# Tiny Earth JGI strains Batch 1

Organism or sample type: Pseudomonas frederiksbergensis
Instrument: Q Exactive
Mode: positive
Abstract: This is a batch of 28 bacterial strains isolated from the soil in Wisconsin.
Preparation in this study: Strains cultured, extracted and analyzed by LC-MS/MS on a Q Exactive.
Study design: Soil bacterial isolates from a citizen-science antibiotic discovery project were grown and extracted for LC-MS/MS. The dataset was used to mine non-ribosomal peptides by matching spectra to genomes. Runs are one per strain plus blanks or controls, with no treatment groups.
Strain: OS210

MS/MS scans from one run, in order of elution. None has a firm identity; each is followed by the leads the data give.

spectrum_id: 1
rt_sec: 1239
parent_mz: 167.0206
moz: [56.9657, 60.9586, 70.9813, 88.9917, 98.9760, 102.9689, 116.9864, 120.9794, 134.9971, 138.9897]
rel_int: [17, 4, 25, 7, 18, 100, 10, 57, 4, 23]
Likely inorganic or metal-containing ion. (p = 0.80)

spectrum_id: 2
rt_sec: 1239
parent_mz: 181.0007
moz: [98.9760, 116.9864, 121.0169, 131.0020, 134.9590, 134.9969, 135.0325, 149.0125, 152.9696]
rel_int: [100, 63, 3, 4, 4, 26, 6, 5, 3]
Likely inorganic or metal-containing ion. (p = 0.80)

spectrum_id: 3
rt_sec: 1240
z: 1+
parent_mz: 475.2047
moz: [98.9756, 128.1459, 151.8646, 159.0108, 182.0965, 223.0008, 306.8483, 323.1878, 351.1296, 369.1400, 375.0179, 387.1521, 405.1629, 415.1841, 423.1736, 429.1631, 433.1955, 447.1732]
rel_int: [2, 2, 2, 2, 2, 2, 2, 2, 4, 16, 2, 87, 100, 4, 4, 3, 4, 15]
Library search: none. Ranked ion formulas (unconfirmed): C19H31N4O10+ (70% of fragment height). Precursor loses C2H4 to 447.1732.

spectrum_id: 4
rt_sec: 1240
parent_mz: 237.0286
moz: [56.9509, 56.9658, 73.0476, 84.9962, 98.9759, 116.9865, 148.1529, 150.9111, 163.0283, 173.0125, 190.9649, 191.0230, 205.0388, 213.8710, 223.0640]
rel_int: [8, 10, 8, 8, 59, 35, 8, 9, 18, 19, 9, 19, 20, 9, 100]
Likely siloxane background ion. (p = 0.95)

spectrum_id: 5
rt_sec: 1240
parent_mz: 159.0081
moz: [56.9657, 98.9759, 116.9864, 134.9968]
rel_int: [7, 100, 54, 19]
Likely inorganic or metal-containing ion. (p = 0.80)

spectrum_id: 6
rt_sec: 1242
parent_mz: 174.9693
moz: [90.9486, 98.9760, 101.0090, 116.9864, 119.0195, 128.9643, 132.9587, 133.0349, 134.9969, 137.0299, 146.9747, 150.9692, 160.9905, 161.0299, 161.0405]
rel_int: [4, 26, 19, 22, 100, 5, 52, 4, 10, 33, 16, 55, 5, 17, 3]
Likely iron adduct ion: FeC4H7O4+. (p = 0.69)

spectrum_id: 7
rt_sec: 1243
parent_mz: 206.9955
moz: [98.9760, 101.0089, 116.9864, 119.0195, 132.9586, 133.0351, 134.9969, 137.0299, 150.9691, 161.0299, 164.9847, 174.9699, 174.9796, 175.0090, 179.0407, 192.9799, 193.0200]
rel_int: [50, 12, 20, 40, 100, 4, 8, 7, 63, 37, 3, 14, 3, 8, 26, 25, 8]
Likely inorganic or metal-containing ion. (p = 0.80)

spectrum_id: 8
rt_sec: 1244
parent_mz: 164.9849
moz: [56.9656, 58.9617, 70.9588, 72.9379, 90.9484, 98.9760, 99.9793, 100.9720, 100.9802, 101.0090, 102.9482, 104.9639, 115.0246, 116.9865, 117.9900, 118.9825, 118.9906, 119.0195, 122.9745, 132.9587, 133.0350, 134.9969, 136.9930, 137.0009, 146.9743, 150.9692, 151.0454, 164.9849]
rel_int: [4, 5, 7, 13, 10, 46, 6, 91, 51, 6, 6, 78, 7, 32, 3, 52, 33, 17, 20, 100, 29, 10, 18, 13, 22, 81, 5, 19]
Likely inorganic or metal-containing ion. (p = 0.80)

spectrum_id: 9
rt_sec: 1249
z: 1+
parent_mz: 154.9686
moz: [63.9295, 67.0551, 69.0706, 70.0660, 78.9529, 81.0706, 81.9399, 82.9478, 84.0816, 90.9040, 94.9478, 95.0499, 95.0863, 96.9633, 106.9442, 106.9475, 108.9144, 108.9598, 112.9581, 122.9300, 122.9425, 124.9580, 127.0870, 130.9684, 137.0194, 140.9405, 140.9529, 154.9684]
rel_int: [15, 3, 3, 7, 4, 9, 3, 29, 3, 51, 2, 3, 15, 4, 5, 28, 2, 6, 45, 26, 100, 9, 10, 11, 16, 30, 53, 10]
Likely inorganic or metal-containing ion. (p = 0.80)

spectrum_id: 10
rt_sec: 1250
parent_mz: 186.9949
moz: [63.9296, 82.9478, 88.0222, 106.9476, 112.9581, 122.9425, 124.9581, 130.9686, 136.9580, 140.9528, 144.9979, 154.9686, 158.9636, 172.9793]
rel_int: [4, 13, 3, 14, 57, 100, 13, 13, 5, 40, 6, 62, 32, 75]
Likely inorganic or metal-containing ion. (p = 0.80)

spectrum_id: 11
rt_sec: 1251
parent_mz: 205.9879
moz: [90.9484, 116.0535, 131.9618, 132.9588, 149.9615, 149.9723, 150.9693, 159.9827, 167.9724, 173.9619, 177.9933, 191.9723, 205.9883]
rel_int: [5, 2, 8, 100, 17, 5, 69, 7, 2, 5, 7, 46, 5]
Likely inorganic or metal-containing ion. (p = 0.80)

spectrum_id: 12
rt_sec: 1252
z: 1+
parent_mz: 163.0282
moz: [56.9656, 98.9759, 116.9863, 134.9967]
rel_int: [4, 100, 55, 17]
Likely inorganic or metal-containing ion. (p = 0.80)

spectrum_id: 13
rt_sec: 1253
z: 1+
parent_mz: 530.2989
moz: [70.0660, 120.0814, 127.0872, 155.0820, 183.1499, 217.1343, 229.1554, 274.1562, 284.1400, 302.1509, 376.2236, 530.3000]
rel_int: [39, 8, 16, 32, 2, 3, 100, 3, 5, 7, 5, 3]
[M+H]+ of C27H39N5O6; a weak lead is CCC(C)C(NC(=O)C1CCCN1C(=O)C(Cc1ccccc1)NC(=O)C1CCCN1C(=O)CN)C(=O)O or something close to it. (p = 0.53).
Peaks: 530.3000: C27H40N5O6+ precursor; 376.2236: C20H30N3O4+ loss of C7H10N2O2; 302.1509: C16H20N3O3+; 284.1400: C16H18N3O2+; 229.1554: C11H21N2O3+; 155.0820: C7H11N2O2+; 127.0872: C6H11N2O+; 120.0814: C8H10N+; 70.0660: C4H8N+
Structure candidates for C27H39N5O6 [M+H]+, most likely first: 31% CCC(C)C(NC(=O)C1CCCN1C(=O)C(Cc1ccccc1)NC(=O)C1CCCN1C(=O)CN)C(=O)O; 21% CC(C)CC(NC(=O)C1CCCN1C(=O)C(Cc1ccccc1)NC(=O)C1CCCN1C(=O)CN)C(=O)O; 48% other

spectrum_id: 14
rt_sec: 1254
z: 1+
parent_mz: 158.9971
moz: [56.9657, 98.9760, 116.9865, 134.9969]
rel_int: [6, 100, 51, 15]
Likely inorganic or metal-containing ion. (p = 0.80)

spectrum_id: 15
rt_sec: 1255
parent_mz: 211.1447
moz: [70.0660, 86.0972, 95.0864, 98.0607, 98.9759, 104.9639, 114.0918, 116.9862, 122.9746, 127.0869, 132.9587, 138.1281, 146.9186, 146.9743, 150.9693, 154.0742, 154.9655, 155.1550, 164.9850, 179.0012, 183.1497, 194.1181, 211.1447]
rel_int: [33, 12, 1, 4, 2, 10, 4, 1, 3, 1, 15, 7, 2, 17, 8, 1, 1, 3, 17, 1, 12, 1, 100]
[M+H]+ of C11H18N2O2; a weak lead is Cyclo(proline-leucine), CC(C)CC1NC(=O)C2CCCN2C1=O or something close to it. Class: Carboxylic acids and derivatives. (p = 0.52).
Peaks: 211.1447: C11H19N2O2+ precursor; 183.1497: C10H19N2O+ loss of CO; 155.1550: C9H19N2+ loss of C2O2; 138.1281: C9H16N+ loss of C2H3NO2; 114.0918: C6H12NO+ loss of C5H7NO; 98.0607: C5H8NO+ loss of C6H11NO; 86.0972: C5H12N+ loss of C6H7NO2; 70.0660: C4H8N+ loss of C7H11NO2
Structure candidates for C11H18N2O2 [M+H]+, most likely first: 40% Cyclo(proline-leucine), CC(C)CC1NC(=O)C2CCCN2C1=O; 60% other

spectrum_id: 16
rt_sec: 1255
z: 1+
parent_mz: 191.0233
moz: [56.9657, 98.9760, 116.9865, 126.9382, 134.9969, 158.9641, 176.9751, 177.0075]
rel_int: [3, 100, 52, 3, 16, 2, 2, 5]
Likely calcium adduct ion: CaC5H11O5+. (p = 0.88)

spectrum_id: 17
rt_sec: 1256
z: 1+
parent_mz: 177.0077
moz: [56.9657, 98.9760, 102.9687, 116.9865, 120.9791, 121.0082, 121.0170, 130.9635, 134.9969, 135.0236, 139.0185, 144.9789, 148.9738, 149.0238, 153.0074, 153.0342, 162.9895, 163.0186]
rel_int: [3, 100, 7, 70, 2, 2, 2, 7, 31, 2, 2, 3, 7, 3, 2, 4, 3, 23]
Likely calcium adduct ion: CaC4H9O5+. (p = 0.91)

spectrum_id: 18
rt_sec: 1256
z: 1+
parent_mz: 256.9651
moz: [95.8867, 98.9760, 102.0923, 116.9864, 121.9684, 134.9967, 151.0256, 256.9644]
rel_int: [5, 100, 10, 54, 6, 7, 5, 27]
Likely inorganic or metal-containing ion. (p = 0.80)

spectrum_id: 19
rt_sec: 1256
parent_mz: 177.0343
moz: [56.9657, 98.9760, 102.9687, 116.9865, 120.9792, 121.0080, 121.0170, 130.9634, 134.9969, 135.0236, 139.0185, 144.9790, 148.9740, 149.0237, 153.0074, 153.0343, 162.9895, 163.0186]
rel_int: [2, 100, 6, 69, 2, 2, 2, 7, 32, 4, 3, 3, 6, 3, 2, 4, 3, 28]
Likely calcium adduct ion: CaC7H9N2O+. (p = 0.73)
